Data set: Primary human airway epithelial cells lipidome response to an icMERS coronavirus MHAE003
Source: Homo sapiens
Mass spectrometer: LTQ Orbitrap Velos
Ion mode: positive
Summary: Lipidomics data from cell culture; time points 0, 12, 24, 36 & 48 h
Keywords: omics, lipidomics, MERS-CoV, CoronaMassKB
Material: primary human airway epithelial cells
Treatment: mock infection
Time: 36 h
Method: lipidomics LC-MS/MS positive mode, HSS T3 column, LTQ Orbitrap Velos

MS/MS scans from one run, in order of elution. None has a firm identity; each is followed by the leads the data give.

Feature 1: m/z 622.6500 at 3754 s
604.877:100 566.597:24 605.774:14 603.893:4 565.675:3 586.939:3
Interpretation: Likely inorganic or metal-containing ion. Estimated probability 0.80.

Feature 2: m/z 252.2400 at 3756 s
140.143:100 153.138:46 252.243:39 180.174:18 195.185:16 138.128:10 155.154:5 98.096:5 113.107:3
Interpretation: Ion C15H30N3+, likely [M+H]+ of C15H29N3; structure open. Estimated probability 0.76.
Assigned peaks: 252.243: C15H30N3+ (precursor) | 195.185: C12H23N2+ (C3H7N lost) | 180.174: C12H22N+ (C3H8N2 lost) | 155.154: C9H19N2+ (C6H11N lost) | 153.138: C9H17N2+ (C6H13N lost) | 140.143: C9H18N+ | 138.128: C9H16N+ | 98.096: C6H12N+

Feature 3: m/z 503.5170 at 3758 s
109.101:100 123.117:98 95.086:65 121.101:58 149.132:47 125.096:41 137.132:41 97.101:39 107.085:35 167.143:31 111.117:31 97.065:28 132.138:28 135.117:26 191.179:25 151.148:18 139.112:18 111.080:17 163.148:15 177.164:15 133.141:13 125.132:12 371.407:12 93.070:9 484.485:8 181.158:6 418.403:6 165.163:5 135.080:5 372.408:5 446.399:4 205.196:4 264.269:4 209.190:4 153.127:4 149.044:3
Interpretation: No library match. No formula scored well. Low-mass fragments fit 165.163 C12H21+, 163.148 C12H19+, 151.148 C11H19+, 149.132 C11H17+, 137.132 C10H17+, 135.117 C10H15+, 132.138 C7H18NO+, 125.132 C9H17+, 123.117 C9H15+, 121.101 C9H13+, 111.117 C8H15+, 109.101 C8H13+, 107.085 C8H11+, 97.101 C7H13+, 95.086 C7H11+, 93.070 C7H9+.

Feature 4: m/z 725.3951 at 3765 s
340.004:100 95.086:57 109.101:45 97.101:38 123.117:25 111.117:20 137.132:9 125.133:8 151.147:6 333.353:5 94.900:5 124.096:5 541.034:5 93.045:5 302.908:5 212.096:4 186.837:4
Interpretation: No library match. No formula scored well. Low-mass fragments fit 137.132 C10H17+, 125.133 C9H17+, 123.117 C9H15+, 111.117 C8H15+, 109.101 C8H13+, 97.101 C7H13+, 95.086 C7H11+.

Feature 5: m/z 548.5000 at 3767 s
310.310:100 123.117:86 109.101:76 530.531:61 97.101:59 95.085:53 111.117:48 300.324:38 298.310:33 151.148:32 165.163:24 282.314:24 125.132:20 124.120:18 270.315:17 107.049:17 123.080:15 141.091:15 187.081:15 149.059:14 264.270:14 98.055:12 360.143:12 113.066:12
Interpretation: Best ion formula, uncertain: C35H66NO3+. Estimated probability 0.77.
Assigned peaks: 310.310: C20H40NO+ | 298.310: C19H40NO+ | 270.315: C18H40N+ | 264.270: C18H34N+ | 165.163: C12H21+ | 151.148: C11H19+ | 149.059: C9H9O2+ | 141.091: C8H13O2+ | 125.132: C9H17+ | 123.117: C9H15+ | 123.080: C8H11O+ | 111.117: C8H15+ | 109.101: C8H13+ | 107.049: C7H7O+ | 97.101: C7H13+ | 95.085: C7H11+

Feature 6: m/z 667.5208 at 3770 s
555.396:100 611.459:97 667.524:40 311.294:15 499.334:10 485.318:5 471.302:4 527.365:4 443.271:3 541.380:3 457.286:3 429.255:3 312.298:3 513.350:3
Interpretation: Best ion formula, uncertain: C43H72O3P+. Estimated probability 0.51.
Assigned peaks: 667.524: C43H72O3P+ (precursor) | 611.459: C39H64O3P+ (C4H8 lost) | 555.396: C35H56O3P+ | 499.334: C31H48O3P+ | 485.318: C30H46O3P+

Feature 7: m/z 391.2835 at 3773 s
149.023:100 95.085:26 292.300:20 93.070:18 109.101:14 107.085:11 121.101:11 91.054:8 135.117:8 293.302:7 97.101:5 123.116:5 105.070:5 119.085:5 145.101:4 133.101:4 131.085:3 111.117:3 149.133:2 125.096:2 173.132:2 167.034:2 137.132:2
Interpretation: Ion C24H39O4+, likely [M+H]+ of C24H38O4; structure open. Estimated probability 0.86.
Structure candidates for C24H38O4 [M+H]+, most likely first: Dioctyl Phthalate, CCCCCCCCOC(=O)c1ccccc1C(=O)OCCCCCCCC, p=0.16 | not listed, p=0.84
Assigned peaks: 149.023: C8H5O3+ | 135.117: C10H15+ | 123.116: C9H15+ | 121.101: C9H13+ | 119.085: C9H11+ | 109.101: C8H13+ | 107.085: C8H11+ | 105.070: C8H9+ | 97.101: C7H13+ | 95.085: C7H11+ | 93.070: C7H9+ | 91.054: C7H7+

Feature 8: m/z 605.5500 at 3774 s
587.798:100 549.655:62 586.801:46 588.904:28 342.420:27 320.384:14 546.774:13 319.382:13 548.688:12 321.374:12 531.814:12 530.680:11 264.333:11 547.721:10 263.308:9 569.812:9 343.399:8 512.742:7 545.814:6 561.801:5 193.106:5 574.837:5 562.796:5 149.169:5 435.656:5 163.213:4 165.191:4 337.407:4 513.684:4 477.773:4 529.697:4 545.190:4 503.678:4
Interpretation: Ion formula C39H73O4+; adduct and structure open. This scan alone may not settle the call.

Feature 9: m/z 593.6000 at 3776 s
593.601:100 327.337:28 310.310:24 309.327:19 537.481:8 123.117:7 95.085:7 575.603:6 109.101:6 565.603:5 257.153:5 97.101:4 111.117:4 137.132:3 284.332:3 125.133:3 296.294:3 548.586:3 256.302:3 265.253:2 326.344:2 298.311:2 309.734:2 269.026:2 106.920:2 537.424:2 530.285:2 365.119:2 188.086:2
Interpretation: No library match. Ranked ion formulas (unconfirmed): C38H77N2O2+ (score 0.13, explains 83%). Low-mass fragments fit 137.132 C10H17+, 125.133 C9H17+, 123.117 C9H15+, 111.117 C8H15+, 109.101 C8H13+, 97.101 C7H13+, 95.085 C7H11+.

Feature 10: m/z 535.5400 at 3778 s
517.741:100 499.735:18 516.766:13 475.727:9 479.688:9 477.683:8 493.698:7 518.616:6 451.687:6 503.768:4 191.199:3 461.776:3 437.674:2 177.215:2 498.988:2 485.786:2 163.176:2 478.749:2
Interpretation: Likely inorganic or metal-containing ion. Estimated probability 0.65.

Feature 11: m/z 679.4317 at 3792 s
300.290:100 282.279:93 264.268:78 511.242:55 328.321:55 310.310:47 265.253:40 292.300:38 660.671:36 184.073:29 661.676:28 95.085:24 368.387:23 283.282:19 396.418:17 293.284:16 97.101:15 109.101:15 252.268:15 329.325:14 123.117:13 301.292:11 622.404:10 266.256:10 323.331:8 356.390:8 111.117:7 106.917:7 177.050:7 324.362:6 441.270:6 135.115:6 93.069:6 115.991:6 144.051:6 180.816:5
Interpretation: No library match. No formula scored well. Low-mass fragments fit 123.117 C9H15+, 111.117 C8H15+, 109.101 C8H13+, 97.101 C7H13+, 95.085 C7H11+, 93.069 C7H9+.

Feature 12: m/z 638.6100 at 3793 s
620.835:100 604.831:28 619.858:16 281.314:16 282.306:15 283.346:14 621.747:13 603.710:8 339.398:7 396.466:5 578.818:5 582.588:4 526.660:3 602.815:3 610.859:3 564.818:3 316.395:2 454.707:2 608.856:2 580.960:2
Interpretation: Likely inorganic or metal-containing ion. Estimated probability 0.65.

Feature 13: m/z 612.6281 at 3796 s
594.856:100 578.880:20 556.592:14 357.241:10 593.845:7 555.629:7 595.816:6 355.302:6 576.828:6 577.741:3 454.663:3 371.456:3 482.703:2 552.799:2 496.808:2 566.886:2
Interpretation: Likely inorganic or metal-containing ion. Estimated probability 0.65.

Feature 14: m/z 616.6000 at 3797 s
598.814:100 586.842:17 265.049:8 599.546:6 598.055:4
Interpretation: Likely inorganic or metal-containing ion. Estimated probability 0.65.

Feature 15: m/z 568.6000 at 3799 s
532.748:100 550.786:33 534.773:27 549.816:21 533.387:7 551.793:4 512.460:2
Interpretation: Likely inorganic or metal-containing ion. Estimated probability 0.80.

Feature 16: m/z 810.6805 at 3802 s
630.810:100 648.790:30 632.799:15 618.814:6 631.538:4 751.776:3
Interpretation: Ion formula C48H92NO8+; adduct and structure open. This scan alone may not settle the call. Much of the strong signal is not assigned to this ion.
